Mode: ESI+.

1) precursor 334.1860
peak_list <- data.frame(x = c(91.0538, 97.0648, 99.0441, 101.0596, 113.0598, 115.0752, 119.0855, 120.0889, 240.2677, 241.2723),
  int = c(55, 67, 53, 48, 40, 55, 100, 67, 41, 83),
  ion = c("C7H7+", "C6H9O+", "C5H7O2+", "C5H9O2+", "C6H9O2+", "C6H11O2+", "C9H11+", NA, NA, NA))
Interpretation: Tentative composition C15H28NO7+. The call may need more than this one scan. Eluted at 8.2 min.

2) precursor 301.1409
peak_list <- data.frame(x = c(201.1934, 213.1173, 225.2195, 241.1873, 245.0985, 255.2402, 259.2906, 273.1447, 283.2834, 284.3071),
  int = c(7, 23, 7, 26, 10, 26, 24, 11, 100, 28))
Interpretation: Ion formula C16H22NaO4+; adduct and structure open. This ion alone may not settle the call. Much of the strong signal is not assigned to this ion. Eluted at 8.3 min.

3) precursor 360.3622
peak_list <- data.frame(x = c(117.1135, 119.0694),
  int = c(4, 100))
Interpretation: Tentative composition C25H46N+. Much of the strong signal is not assigned to this ion. Eluted at 8.3 min.

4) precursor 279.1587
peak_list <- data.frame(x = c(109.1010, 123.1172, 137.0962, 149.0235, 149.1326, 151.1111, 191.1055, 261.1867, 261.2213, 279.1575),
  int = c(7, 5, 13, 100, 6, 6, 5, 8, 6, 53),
  ion = c("C8H13+", "C9H15+", "C9H13O+", "C8H5O3+", "C11H17+", "C10H15O+", NA, NA, NA, "C16H23O4+ (precursor)"))
Interpretation: C16H23O4+; most likely C16H22O4 as [M+H]+. No structure assigned. Eluted at 8.3 min.
Chance of each structure for C16H22O4 [M+H]+: 0.16 Dibutyl phthalate, CCCCOC(=O)c1ccccc1C(=O)OCCCC | 0.84 something else

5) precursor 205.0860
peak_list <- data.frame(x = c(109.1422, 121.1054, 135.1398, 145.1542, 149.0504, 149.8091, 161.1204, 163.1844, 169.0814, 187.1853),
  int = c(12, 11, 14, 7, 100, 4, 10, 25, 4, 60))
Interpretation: Tentative composition C12H13O3+. This scan alone may not settle the call. Much of the strong signal is not assigned to this ion. Eluted at 8.4 min.

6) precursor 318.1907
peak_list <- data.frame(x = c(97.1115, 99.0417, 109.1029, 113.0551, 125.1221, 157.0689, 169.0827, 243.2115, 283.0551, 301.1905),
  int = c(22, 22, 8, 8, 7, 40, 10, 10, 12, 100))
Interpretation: Ion formula C15H28NO6+; adduct and structure open. This scan alone may not settle the call. Much of the strong signal is not assigned to this ion. Eluted at 8.4 min.

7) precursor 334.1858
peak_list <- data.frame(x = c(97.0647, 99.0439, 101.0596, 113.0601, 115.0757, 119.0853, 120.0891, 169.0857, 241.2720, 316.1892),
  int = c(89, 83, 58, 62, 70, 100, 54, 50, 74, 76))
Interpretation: Tentative formulas, best first: C15H28NO7+, score 0.50. If C15H28NO7+: fragments: 169.0857 C9H13O3+, 119.0853 C9H11+, 115.0757 C6H11O2+, 113.0601 C6H9O2+, 101.0596 C5H9O2+, 99.0439 C5H7O2+, 97.0647 C6H9O+. Eluted at 8.4 min.

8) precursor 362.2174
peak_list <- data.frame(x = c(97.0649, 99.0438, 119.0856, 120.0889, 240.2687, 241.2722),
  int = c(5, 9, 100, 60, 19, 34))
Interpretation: Tentative composition C17H32NO7+. The call may need more than this one scan. Eluted at 8.4 min.

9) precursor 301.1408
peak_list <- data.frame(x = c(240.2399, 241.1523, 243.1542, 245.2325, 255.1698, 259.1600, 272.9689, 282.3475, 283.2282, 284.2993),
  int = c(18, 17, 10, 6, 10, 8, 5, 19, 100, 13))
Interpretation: Ion formula C16H22NaO4+; adduct and structure open. This ion alone may not settle the call. Much of the strong signal is not assigned to this ion. Eluted at 8.5 min.

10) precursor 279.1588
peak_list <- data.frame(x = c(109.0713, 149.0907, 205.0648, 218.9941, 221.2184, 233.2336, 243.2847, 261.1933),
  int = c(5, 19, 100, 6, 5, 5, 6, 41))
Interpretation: Ion formula C16H23O4+; adduct and structure open. This scan alone may not settle the call. Much of the strong signal is not assigned to this ion. Eluted at 8.5 min.

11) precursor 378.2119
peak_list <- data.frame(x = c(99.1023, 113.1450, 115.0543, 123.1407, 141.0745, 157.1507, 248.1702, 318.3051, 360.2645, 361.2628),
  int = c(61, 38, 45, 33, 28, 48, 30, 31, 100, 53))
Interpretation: By mass alone: 115.0543 C9H7+. Eluted at 8.5 min.

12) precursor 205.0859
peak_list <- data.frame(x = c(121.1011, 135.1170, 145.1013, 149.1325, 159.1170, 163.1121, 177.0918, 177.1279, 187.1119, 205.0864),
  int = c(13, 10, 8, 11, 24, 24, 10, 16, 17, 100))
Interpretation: Tentative composition C12H13O3+. This scan alone may not settle the call. Eluted at 8.5 min.

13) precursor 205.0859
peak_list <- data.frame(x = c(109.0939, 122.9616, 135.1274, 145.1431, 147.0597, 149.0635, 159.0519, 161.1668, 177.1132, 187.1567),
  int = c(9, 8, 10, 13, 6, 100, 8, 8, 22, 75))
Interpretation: Tentative composition C12H13O3+. This scan alone may not settle the call. Much of the strong signal is not assigned to this ion. Eluted at 8.5 min.

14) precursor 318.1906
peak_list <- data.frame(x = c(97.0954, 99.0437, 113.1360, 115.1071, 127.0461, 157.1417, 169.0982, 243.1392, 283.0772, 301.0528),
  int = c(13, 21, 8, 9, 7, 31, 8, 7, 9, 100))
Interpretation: Ion formula C15H28NO6+; adduct and structure open. This scan alone may not settle the call. Much of the strong signal is not assigned to this ion. Eluted at 8.6 min.

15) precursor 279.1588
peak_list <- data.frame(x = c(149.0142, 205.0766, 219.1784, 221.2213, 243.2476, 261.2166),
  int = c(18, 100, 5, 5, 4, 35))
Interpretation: Ion formula C16H23O4+; adduct and structure open. This scan alone may not settle the call. Much of the strong signal is not assigned to this ion. Eluted at 8.6 min.

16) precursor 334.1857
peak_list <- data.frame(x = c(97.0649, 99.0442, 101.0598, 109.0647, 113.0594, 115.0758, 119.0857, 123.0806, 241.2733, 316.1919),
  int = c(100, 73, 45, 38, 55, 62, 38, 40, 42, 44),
  ion = c("C6H9O+", "C5H7O2+", "C5H9O2+", "C7H9O+", "C6H9O2+", "C6H11O2+", "C9H11+", "C8H11O+", NA, NA))
Interpretation: Tentative composition C15H28NO7+. The call may need more than this one scan. Eluted at 8.7 min.

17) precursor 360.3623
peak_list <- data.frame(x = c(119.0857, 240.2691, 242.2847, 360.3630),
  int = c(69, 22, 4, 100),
  ion = c("C9H11+", "C16H34N+", "C16H36N+", "C25H46N+ (precursor)"))
Interpretation: [M]+ of C25H46N; a weak lead is (4-ethylphenyl)methyl-dimethyl-tetradecylazanium, CCCCCCCCCCCCCC[N+](C)(C)Cc1ccc(CC)cc1 or something close to it. Class: Benzene and substituted derivatives. Eluted at 8.7 min.
Chance of each structure for C25H46N [M]+: 0.62 (4-ethylphenyl)methyl-dimethyl-tetradecylazanium, CCCCCCCCCCCCCC[N+](C)(C)Cc1ccc(CC)cc1 | 0.38 something else

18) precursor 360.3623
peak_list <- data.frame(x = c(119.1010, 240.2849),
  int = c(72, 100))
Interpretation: Tentative composition C25H46N+. Much of the strong signal is not assigned to this ion. Eluted at 8.7 min.

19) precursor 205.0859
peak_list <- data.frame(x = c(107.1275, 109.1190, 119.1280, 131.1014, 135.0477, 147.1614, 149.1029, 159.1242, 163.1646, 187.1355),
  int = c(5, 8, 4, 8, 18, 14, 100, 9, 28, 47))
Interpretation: Tentative composition C12H13O3+. This scan alone may not settle the call. Much of the strong signal is not assigned to this ion. Eluted at 8.7 min.

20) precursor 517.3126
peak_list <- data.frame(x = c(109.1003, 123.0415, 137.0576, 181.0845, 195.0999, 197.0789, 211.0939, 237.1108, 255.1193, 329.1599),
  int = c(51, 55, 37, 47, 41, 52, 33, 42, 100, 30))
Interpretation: Unknown. Eluted at 8.8 min.

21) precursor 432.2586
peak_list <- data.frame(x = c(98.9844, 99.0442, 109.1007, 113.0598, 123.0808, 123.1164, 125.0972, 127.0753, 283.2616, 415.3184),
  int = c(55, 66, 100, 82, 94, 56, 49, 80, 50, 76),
  ion = c(NA, "C5H7O2+", "C8H13+", "C6H9O2+", "C8H11O+", "C9H15+", "C8H13O+", "C7H11O2+", NA, NA))
Interpretation: Tentative composition C21H38NO8+. Eluted at 8.8 min.

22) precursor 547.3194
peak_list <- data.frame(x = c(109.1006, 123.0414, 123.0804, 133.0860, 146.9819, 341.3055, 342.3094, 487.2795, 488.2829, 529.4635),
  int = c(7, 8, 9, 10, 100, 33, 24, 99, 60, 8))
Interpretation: By mass alone: 133.0860 C6H13O3+, 123.0804 C8H11O+. Eluted at 8.8 min.

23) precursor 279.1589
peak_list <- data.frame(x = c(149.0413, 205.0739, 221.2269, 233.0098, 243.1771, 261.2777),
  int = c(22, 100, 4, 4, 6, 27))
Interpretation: Ion formula C16H23O4+; adduct and structure open. This scan alone may not settle the call. Much of the strong signal is not assigned to this ion. Eluted at 8.9 min.

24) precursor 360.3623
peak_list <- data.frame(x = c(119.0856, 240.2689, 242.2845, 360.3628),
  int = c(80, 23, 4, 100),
  ion = c("C9H11+", "C16H34N+", "C16H36N+", "C25H46N+ (precursor)"))
Interpretation: [M]+ of C25H46N; a weak lead is (4-ethylphenyl)methyl-dimethyl-tetradecylazanium, CCCCCCCCCCCCCC[N+](C)(C)Cc1ccc(CC)cc1 or something close to it. Eluted at 8.9 min.
Chance of each structure for C25H46N [M]+: 0.62 (4-ethylphenyl)methyl-dimethyl-tetradecylazanium, CCCCCCCCCCCCCC[N+](C)(C)Cc1ccc(CC)cc1 | 0.38 something else

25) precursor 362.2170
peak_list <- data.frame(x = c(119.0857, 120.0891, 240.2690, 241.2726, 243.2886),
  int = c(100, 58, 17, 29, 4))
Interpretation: Tentative composition C17H32NO7+. The call may need more than this one scan. Eluted at 8.9 min.

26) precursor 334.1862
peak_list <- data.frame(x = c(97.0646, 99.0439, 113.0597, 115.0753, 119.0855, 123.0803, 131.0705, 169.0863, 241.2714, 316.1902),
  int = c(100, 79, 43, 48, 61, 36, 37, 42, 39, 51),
  ion = c("C6H9O+", "C5H7O2+", "C6H9O2+", "C6H11O2+", "C9H11+", "C8H11O+", "C6H11O3+", "C9H13O3+", NA, NA))
Interpretation: Tentative composition C15H28NO7+. The call may need more than this one scan. Eluted at 8.9 min.

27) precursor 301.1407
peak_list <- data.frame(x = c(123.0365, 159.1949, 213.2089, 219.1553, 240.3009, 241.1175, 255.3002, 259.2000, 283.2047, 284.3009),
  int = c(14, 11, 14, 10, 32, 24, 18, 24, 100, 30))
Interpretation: Ion formula C16H22NaO4+; adduct and structure open. This ion alone may not settle the call. Much of the strong signal is not assigned to this ion. Eluted at 8.9 min.

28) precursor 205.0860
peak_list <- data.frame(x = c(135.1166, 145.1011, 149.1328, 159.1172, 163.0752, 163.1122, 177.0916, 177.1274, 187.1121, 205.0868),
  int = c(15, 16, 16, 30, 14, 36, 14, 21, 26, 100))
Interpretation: Tentative composition C12H13O3+. This scan alone may not settle the call. Eluted at 9.0 min.

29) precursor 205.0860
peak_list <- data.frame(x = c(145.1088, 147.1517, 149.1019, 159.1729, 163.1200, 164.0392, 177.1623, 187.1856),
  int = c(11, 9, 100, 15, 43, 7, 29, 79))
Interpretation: Tentative composition C12H13O3+. This scan alone may not settle the call. Much of the strong signal is not assigned to this ion. Eluted at 9.0 min.

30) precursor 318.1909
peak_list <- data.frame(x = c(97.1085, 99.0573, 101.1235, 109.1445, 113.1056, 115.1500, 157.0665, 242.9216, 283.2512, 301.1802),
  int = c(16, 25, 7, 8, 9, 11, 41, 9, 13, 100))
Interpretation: Ion formula C15H28NO6+; adduct and structure open. This scan alone may not settle the call. Much of the strong signal is not assigned to this ion. Eluted at 9.0 min.

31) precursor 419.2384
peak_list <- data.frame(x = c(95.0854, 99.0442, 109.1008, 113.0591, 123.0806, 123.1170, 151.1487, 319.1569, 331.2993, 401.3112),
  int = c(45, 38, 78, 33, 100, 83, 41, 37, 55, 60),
  ion = c("C7H11+", "C5H7O2+", "C8H13+", "C6H9O2+", "C8H11O+", "C9H15+", "C11H19+", NA, NA, NA))
Interpretation: Tentative composition C22H36NaO6+. This scan alone may not settle the call. Eluted at 9.0 min.

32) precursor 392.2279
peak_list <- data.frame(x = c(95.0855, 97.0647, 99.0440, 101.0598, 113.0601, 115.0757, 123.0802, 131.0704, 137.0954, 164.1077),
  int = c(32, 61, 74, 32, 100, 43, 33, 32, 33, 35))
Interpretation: By mass alone: 164.1077 C10H14NO+, 131.0704 C6H11O3+, 115.0757 C6H11O2+, 113.0601 C6H9O2+, 101.0598 C5H9O2+, 99.0440 C5H7O2+, 97.0647 C6H9O+, 95.0855 C7H11+. Tentative formulas, best first: C18H34NO8+, score 0.48. Eluted at 9.0 min.

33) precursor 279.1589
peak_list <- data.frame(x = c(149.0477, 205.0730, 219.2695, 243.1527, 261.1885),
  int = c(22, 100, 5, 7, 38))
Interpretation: Ion formula C16H23O4+; adduct and structure open. This scan alone may not settle the call. Much of the strong signal is not assigned to this ion. Eluted at 9.0 min.

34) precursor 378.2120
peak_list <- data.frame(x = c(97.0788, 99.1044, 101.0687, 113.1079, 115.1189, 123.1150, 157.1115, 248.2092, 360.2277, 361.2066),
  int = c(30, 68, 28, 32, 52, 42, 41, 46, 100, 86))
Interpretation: By mass alone: 113.1079 C6H13N2+. Eluted at 9.1 min.

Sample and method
Organism or sample type: Homo sapiens
Acquired on: LTQ Orbitrap Velos
Preparation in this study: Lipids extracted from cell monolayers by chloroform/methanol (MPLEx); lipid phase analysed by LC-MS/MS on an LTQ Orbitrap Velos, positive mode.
Time: 24 h
Treatment: Ebola virus infection
Method: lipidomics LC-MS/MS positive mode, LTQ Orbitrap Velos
Extract: chloroform/methanol lipid phase (MPLEx)
Material: hepatocarcinoma cell line cells
Data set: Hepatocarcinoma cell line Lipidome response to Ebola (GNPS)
